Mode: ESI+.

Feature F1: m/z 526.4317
89.0602 : 10000; 133.0861 : 5078; 74.0971 : 2369; 177.1120 : 961; 57.0707 : 514 C4H9+
327.2017 : 511 C14H31O8+; 87.0446 : 407 C4H7O2+; 90.0634 : 396; 90.9772 : 353; 134.0896 : 320
129.9879 : 301; 195.1235 : 218; 130.0863 : 216; 303.3289 : 216; 71.0864 : 213
85.1015 : 213; 337.6772 : 176; 239.1502 : 174; 64.9785 : 173; 95.0860 : 173
73.0653 : 172; 297.8862 : 150
Assignment: Ion formula probably C27H60NO8+. Class: Organooxygen compounds. Estimated probability 0.62. RT = 11.6 min

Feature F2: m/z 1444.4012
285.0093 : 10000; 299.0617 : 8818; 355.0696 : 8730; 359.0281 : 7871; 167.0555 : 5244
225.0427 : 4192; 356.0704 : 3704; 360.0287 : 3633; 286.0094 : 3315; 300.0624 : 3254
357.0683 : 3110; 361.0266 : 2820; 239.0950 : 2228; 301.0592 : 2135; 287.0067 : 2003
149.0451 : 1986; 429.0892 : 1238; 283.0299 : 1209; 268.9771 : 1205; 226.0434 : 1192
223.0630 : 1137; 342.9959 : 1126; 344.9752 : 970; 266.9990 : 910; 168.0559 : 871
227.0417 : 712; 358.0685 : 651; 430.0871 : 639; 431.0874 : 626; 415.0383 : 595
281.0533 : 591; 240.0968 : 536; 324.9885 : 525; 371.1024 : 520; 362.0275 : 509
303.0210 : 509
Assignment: Likely siloxane background ion. Estimated probability 0.95. RT = 11.6 min

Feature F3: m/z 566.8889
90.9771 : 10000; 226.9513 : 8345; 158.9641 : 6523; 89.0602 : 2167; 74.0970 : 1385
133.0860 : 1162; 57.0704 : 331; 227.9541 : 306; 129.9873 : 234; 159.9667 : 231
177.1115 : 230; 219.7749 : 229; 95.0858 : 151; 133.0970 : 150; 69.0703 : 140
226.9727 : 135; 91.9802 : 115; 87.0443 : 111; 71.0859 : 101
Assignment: Likely inorganic or metal-containing ion. Estimated probability 0.80. RT = 11.6 min

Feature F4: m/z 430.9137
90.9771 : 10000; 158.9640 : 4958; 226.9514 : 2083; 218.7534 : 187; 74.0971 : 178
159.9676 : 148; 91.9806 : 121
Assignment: Reads as salt cluster ion (C6H6O12Na7+). Estimated probability 0.84. RT = 11.6 min

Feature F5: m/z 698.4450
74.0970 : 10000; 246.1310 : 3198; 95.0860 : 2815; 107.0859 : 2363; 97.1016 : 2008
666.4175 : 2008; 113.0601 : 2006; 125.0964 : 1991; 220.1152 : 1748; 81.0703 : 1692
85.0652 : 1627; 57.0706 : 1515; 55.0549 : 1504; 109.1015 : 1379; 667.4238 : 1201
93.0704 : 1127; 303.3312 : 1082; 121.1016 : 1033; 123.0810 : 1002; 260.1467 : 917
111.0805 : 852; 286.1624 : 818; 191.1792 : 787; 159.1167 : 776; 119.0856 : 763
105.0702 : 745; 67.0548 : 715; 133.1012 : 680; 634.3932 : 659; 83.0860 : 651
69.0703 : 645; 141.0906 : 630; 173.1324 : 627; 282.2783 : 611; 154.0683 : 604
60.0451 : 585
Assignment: Fragments with one fitting formula: 173.1324 C13H17+, 159.1167 C12H15+, 125.0964 C8H13O+, 123.0810 C8H11O+, 119.0856 C9H11+, 113.0601 C6H9O2+, 111.0805 C7H11O+, 109.1015 C8H13+, 107.0859 C8H11+, 105.0702 C8H9+, 97.1016 C7H13+, 95.0860 C7H11+, 93.0704 C7H9+, 85.0652 C5H9O+, 83.0860 C6H11+, 81.0703 C6H9+, 69.0703 C5H9+. RT = 11.6 min

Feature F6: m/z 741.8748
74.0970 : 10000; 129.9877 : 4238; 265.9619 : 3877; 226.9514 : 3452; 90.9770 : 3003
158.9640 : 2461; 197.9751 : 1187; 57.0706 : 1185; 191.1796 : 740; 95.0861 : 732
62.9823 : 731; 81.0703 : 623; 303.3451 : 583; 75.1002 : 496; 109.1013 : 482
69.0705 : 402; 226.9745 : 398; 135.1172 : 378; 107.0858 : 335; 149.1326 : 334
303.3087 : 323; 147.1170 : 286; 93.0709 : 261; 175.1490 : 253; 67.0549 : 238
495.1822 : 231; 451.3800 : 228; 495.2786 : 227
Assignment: Fragments with one fitting formula: 95.0861 C7H11+, 81.0703 C6H9+. RT = 11.6 min

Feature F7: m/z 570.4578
89.0602 : 10000 C4H9O2+; 133.0860 : 4771; 216.8166 : 1677; 74.0971 : 1450; 177.1122 : 1180 C8H17O4+
57.0706 : 453 C4H9+; 95.0858 : 382; 371.2301 : 356; 87.0449 : 333; 303.3439 : 277
109.1013 : 261; 303.3104 : 252; 90.0636 : 246; 71.0862 : 242; 251.1784 : 214
191.1795 : 209; 91.0759 : 206; 154.8956 : 196; 541.8395 : 196; 259.0703 : 184
90.9771 : 182; 336.6784 : 178; 554.1711 : 170; 419.6541 : 168; 85.1017 : 167
149.8375 : 156
Assignment: Ion formula probably C29H64NO9+. Estimated probability 0.83. RT = 11.6 min.
Candidates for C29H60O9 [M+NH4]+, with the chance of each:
- CCCCCCCCCCCCCOCCOCCOCCOCCOCCOCCOCCOCCO, p=19%
- none of these, p=81%

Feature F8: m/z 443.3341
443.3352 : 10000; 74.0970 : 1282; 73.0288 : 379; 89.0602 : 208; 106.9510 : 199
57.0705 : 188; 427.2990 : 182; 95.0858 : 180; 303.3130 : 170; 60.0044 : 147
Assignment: Composition C23H48NaO6+; not identified further. This ion alone may not settle the call. RT = 11.6 min

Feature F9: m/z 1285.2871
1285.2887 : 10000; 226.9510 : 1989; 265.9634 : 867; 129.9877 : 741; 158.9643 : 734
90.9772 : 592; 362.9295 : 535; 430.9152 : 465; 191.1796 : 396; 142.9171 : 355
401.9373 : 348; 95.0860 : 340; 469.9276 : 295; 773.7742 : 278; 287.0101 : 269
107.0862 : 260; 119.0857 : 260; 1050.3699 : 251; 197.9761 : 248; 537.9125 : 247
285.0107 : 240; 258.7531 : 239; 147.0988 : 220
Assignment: Fragments with one fitting formula: 119.0857 C9H11+, 95.0860 C7H11+. RT = 11.7 min

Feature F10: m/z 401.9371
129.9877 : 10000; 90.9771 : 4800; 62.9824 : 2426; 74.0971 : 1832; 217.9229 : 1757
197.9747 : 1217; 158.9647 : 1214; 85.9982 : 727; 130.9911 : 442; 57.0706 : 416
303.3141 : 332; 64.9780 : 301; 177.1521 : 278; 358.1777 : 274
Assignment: Likely inorganic or metal-containing ion. Estimated probability 0.80. RT = 11.6 min

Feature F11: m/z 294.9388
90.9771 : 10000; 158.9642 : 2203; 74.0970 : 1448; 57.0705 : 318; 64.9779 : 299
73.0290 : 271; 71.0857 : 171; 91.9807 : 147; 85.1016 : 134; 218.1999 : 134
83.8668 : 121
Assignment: Likely inorganic or metal-containing ion. Estimated probability 0.80. RT = 11.6 min

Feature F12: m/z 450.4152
74.0970 : 10000; 89.0601 : 4111; 133.0860 : 2212; 57.0706 : 1127 C4H9+; 239.1484 : 934
75.1004 : 428; 177.1117 : 324; 95.0859 : 290; 343.1632 : 252; 62.9821 : 243
187.9349 : 211; 102.1268 : 206; 57.0803 : 193; 132.1406 : 184; 71.0861 : 181
Assignment: Ion formula probably C25H56NO5+. Estimated probability 0.66. RT = 11.6 min

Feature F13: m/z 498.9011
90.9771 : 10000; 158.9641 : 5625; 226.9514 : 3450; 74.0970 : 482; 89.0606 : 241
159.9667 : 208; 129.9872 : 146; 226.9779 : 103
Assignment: Reads as salt cluster ion (C7H3O10F6Na6+). Estimated probability 0.96. RT = 11.6 min

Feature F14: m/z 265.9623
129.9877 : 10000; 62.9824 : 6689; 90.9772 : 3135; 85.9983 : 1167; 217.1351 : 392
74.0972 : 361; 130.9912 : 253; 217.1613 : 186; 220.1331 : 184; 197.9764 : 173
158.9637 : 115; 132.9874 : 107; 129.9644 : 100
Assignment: Likely inorganic or metal-containing ion. Estimated probability 0.80. RT = 11.6 min

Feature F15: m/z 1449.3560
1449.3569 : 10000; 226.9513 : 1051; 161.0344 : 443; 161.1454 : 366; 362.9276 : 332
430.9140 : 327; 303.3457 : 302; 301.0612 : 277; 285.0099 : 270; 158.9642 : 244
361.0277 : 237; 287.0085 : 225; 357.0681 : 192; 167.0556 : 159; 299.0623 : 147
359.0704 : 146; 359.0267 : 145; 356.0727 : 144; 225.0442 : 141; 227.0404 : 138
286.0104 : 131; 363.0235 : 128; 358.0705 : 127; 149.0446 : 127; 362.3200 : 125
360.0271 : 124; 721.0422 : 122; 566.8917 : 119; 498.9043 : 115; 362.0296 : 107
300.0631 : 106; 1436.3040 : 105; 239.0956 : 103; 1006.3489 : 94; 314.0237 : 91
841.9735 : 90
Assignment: Fragments with one fitting formula: 161.0344 C8H5N2O2+, 149.0446 C5H9O5+. RT = 11.7 min

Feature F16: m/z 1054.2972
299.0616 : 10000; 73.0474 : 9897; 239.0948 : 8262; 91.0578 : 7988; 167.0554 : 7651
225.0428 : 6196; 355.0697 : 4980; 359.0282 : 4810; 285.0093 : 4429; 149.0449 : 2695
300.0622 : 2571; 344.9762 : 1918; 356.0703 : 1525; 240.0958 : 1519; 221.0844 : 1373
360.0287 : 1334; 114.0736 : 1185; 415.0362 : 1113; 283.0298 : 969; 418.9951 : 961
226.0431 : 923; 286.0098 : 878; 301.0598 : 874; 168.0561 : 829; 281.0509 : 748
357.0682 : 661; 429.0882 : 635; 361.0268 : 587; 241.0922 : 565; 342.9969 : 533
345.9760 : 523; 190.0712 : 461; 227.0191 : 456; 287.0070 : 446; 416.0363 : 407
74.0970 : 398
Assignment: Likely siloxane background ion. Estimated probability 0.95. RT = 11.6 min

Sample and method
Source given for the study: environmental samples
Instrument: Q Exactive HF
Preparation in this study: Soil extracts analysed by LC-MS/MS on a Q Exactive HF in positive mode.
Method: positive mode LC-MS/MS, Q Exactive HF
Material: forest soil
Setting: forest
Project: Tuebingen Forest Soil Meta-Metabolome
MassIVE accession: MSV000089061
